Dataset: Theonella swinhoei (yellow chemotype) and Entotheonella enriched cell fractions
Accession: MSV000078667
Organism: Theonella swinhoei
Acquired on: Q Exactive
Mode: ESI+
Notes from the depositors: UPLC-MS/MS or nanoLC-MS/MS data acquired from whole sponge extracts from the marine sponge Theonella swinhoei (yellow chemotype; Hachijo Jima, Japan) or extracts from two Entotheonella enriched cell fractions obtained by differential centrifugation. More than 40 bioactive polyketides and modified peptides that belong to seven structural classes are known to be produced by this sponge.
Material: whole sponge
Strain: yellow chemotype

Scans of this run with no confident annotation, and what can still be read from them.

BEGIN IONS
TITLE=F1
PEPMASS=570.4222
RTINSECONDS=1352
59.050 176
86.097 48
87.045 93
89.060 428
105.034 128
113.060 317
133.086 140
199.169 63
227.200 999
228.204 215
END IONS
Low-mass fragments fit 113.060 C6H9O2+, 89.060 C4H9O2+, 87.045 C4H7O2+, 59.050 C3H7O+. Possible markers: 89.060 (polyethylene glycol unit). No confident formula. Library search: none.

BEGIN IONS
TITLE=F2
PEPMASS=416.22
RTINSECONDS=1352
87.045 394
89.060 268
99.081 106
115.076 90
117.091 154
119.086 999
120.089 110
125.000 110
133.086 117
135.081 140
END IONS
Low-mass fragments fit 119.086 C9H11+, 117.091 C6H13O2+, 115.076 C6H11O2+, 99.081 C6H11O+, 89.060 C4H9O2+, 87.045 C4H7O2+. Possible markers: 89.060 (polyethylene glycol unit). No confident formula. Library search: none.

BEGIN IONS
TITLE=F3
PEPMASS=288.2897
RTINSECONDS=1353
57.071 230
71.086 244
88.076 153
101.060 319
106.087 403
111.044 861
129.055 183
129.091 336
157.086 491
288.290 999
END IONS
Low-mass fragments fit 106.087 C4H12NO2+, 88.076 C4H10NO+, 71.086 C5H11+. No confident formula. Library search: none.

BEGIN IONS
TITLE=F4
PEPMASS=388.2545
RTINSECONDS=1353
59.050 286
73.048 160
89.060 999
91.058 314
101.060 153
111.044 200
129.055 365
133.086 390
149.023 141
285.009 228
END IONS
Low-mass fragments fit 129.055 C6H9O3+, 111.044 C6H7O2+, 101.060 C5H9O2+, 89.060 C4H9O2+, 59.050 C3H7O+. Possible markers: 89.060 (polyethylene glycol unit). No confident formula. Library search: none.

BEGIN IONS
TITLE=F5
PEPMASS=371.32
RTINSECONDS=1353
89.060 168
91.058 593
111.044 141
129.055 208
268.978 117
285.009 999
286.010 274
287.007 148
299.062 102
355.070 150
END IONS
Likely siloxane background ion. Confidence 0.95.

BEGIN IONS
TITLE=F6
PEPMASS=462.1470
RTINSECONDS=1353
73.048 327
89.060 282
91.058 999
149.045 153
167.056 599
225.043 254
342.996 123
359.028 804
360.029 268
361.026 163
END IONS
Likely siloxane background ion. Confidence 0.95.

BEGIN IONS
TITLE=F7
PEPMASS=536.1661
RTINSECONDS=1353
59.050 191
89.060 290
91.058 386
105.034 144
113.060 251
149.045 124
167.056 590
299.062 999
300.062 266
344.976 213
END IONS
Likely siloxane background ion. Confidence 0.95.

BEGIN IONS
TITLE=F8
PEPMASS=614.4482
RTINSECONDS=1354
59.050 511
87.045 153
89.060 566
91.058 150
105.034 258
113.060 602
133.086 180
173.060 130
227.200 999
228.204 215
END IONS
Low-mass fragments fit 113.060 C6H9O2+, 89.060 C4H9O2+, 87.045 C4H7O2+, 59.050 C3H7O+. Possible markers: 89.060 (polyethylene glycol unit). No confident formula. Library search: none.

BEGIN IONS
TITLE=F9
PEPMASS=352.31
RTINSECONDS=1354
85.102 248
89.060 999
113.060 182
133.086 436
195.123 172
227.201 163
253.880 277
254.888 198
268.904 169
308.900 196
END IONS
Low-mass fragments fit 113.060 C6H9O2+, 89.060 C4H9O2+, 85.102 C6H13+. Possible markers: 89.060 (polyethylene glycol unit). No confident formula. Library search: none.

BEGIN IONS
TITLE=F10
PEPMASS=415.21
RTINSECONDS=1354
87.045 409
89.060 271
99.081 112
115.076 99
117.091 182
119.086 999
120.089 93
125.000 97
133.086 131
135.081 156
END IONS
Low-mass fragments fit 119.086 C9H11+, 117.091 C6H13O2+, 115.076 C6H11O2+, 99.081 C6H11O+, 89.060 C4H9O2+, 87.045 C4H7O2+. Possible markers: 89.060 (polyethylene glycol unit). No confident formula. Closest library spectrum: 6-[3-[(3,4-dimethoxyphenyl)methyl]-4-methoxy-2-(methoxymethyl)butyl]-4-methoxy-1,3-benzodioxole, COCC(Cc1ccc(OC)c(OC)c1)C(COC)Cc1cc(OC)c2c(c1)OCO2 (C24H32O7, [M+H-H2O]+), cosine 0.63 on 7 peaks; too weak to name it.

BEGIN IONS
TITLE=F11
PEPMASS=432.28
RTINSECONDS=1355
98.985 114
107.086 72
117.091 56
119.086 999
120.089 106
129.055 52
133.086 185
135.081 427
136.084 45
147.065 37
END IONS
Low-mass fragments fit 119.086 C9H11+, 117.091 C6H13O2+, 107.086 C8H11+. No confident formula. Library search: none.

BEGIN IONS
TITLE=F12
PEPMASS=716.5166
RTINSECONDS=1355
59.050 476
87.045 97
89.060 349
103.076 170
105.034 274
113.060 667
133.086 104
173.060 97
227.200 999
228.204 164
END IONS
Low-mass fragments fit 113.060 C6H9O2+, 103.076 C5H11O2+, 89.060 C4H9O2+, 87.045 C4H7O2+, 59.050 C3H7O+. Possible markers: 89.060 (polyethylene glycol unit). No confident formula. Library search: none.

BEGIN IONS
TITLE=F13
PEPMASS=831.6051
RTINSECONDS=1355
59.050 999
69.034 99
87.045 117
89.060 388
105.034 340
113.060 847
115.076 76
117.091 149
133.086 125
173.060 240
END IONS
Low-mass fragments fit 117.091 C6H13O2+, 115.076 C6H11O2+, 113.060 C6H9O2+, 89.060 C4H9O2+, 87.045 C4H7O2+, 69.034 C4H5O+, 59.050 C3H7O+. Possible markers: 89.060 (polyethylene glycol unit). No confident formula. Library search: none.

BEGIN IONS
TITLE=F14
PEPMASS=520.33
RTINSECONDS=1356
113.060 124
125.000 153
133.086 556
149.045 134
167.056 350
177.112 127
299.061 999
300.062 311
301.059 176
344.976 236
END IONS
Likely siloxane background ion. Confidence 0.95.

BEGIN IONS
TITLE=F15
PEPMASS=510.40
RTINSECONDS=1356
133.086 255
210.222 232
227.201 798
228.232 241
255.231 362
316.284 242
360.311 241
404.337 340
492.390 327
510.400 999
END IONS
No confident formula. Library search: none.

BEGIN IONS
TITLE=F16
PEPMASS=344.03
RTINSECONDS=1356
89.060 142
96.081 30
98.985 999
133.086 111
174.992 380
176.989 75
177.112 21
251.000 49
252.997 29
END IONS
Low-mass fragments fit 89.060 C4H9O2+. No confident formula. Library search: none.

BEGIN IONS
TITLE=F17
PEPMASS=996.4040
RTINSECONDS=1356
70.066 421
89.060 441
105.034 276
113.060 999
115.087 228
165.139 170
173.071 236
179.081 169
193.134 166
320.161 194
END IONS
Low-mass fragments fit 115.087 C5H11N2O+, 113.060 C6H9O2+, 89.060 C4H9O2+, 70.066 C4H8N+. Possible markers: 89.060 (polyethylene glycol unit), 70.066 (proline immonium). No confident formula. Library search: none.

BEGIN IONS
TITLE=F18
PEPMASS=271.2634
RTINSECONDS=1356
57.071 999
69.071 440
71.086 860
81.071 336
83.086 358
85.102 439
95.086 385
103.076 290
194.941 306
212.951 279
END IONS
Low-mass fragments fit 103.076 C5H11O2+, 85.102 C6H13+, 83.086 C6H11+, 71.086 C5H11+, 69.071 C5H9+. No confident formula. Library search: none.

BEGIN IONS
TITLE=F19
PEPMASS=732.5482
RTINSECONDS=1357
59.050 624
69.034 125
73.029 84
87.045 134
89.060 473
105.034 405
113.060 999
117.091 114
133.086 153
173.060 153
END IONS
Low-mass fragments fit 117.091 C6H13O2+, 113.060 C6H9O2+, 89.060 C4H9O2+, 87.045 C4H7O2+, 73.029 C3H5O2+, 69.034 C4H5O+, 59.050 C3H7O+. Possible markers: 89.060 (polyethylene glycol unit). No confident formula. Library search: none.

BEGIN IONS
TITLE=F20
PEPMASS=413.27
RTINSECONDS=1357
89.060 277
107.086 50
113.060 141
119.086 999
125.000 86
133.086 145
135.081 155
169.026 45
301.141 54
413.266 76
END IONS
Low-mass fragments fit 119.086 C9H11+, 113.060 C6H9O2+, 107.086 C8H11+, 89.060 C4H9O2+. Possible markers: 89.060 (polyethylene glycol unit). No confident formula. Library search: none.

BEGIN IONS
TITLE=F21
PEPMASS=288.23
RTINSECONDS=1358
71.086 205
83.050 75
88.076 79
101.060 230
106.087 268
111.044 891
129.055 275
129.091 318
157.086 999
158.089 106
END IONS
Low-mass fragments fit 129.091 C7H13O2+, 129.055 C6H9O3+, 106.087 C4H12NO2+, 101.060 C5H9O2+, 88.076 C4H10NO+, 83.050 C5H7O+, 71.086 C5H11+. No confident formula. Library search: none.

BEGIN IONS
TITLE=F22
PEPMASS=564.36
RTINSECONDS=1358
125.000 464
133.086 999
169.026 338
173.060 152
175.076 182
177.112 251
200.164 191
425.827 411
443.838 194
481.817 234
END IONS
No confident formula. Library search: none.

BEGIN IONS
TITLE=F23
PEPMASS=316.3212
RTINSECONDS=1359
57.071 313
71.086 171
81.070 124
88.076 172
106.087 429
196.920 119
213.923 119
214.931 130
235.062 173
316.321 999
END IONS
Low-mass fragments fit 106.087 C4H12NO2+, 88.076 C4H10NO+, 81.070 C6H9+, 71.086 C5H11+. No confident formula. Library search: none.

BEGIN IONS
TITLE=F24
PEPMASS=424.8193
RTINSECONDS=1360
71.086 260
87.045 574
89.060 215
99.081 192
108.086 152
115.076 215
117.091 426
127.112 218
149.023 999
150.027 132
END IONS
Low-mass fragments fit 127.112 C8H15O+, 117.091 C6H13O2+, 115.076 C6H11O2+, 99.081 C6H11O+, 89.060 C4H9O2+, 87.045 C4H7O2+, 71.086 C5H11+. Possible markers: 89.060 (polyethylene glycol unit). No confident formula. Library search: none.

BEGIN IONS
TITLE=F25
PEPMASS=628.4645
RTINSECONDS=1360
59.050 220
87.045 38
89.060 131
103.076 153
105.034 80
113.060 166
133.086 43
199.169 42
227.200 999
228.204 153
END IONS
Low-mass fragments fit 113.060 C6H9O2+, 103.076 C5H11O2+, 89.060 C4H9O2+, 59.050 C3H7O+. No confident formula. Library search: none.

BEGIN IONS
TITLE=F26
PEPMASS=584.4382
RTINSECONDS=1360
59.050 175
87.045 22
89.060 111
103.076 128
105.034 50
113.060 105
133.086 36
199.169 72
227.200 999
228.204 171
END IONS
Low-mass fragments fit 113.060 C6H9O2+, 103.076 C5H11O2+, 89.060 C4H9O2+, 59.050 C3H7O+. No confident formula. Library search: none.

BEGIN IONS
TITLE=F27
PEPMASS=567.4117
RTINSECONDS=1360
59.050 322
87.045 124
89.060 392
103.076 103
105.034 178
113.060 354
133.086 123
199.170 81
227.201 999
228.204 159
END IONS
Low-mass fragments fit 113.060 C6H9O2+, 103.076 C5H11O2+, 89.060 C4H9O2+, 87.045 C4H7O2+, 59.050 C3H7O+. Possible markers: 89.060 (polyethylene glycol unit). No confident formula. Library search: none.

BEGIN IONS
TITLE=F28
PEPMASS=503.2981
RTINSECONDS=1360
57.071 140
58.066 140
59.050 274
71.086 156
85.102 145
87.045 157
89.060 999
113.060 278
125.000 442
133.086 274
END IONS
Low-mass fragments fit 113.060 C6H9O2+, 89.060 C4H9O2+, 87.045 C4H7O2+, 85.102 C6H13+, 71.086 C5H11+, 59.050 C3H7O+. Possible markers: 89.060 (polyethylene glycol unit). No confident formula. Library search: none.

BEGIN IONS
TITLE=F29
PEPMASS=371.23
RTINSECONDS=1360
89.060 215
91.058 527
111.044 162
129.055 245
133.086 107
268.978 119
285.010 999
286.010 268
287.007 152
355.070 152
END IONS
Likely siloxane background ion. Confidence 0.95.

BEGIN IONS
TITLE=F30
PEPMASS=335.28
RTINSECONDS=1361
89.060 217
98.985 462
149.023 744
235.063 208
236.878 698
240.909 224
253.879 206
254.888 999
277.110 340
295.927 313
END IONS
Low-mass fragments fit 89.060 C4H9O2+. Possible markers: 89.060 (polyethylene glycol unit). No confident formula. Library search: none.

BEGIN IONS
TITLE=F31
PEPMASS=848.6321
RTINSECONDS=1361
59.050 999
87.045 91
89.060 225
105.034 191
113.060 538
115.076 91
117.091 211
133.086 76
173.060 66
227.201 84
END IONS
Low-mass fragments fit 117.091 C6H13O2+, 115.076 C6H11O2+, 113.060 C6H9O2+, 89.060 C4H9O2+, 87.045 C4H7O2+, 59.050 C3H7O+. Possible markers: 89.060 (polyethylene glycol unit). No confident formula. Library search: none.

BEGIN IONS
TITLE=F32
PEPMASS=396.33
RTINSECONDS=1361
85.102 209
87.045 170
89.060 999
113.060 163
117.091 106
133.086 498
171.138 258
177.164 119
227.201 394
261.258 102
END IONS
Low-mass fragments fit 117.091 C6H13O2+, 113.060 C6H9O2+, 89.060 C4H9O2+, 87.045 C4H7O2+, 85.102 C6H13+. Possible markers: 89.060 (polyethylene glycol unit). No confident formula. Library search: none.

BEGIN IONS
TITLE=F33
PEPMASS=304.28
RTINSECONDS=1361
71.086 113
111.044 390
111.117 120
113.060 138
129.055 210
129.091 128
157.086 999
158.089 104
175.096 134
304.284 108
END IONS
Low-mass fragments fit 71.086 C5H11+. No confident formula. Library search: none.

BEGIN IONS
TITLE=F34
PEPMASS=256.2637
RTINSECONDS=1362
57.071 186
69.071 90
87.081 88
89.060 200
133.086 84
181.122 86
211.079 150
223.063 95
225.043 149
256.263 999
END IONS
Low-mass fragments fit 87.081 C5H11O+, 69.071 C5H9+. No confident formula. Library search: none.
